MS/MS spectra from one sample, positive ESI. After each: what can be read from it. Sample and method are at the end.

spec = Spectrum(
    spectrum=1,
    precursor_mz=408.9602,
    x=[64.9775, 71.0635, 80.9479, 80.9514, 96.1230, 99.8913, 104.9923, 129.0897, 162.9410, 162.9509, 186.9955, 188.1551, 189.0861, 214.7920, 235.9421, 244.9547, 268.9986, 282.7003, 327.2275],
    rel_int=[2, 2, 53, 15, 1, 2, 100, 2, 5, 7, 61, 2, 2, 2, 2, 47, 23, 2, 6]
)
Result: Probably not a sample metabolite as such: salt cluster ion, C8H12O8ClNa6+. Estimated probability 0.95.

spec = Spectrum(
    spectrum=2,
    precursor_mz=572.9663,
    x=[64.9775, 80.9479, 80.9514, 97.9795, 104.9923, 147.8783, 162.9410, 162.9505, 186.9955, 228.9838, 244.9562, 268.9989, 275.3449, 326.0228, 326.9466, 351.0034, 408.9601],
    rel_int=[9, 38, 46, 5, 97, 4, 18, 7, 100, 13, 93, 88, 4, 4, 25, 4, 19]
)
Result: Probably not a sample metabolite as such: salt cluster ion, C12H18O12ClNa8+. Estimated probability 0.81.

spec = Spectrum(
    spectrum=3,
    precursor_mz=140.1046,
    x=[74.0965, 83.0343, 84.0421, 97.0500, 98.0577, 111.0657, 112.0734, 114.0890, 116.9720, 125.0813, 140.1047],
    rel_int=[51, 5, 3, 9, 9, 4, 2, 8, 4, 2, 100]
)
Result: [M+Na]+ of C6H15NO; best candidate, uncertain: N,N-Diethylethanolamine, CCN(CC)CCO. Estimated probability 0.55.
Possible structures for C6H15NO [M+Na]+ (probability): N,N-Diethylethanolamine, CCN(CC)CCO 0.55; something else 0.45
Fragment ions: 140.1047 C6H15NNaO+ precursor; 98.0577 C3H9NNaO+ (loss of C3H6); 84.0421 C2H7NNaO+ (loss of C4H8); 74.0965 C4H12N+ (loss of C2H3NaO)
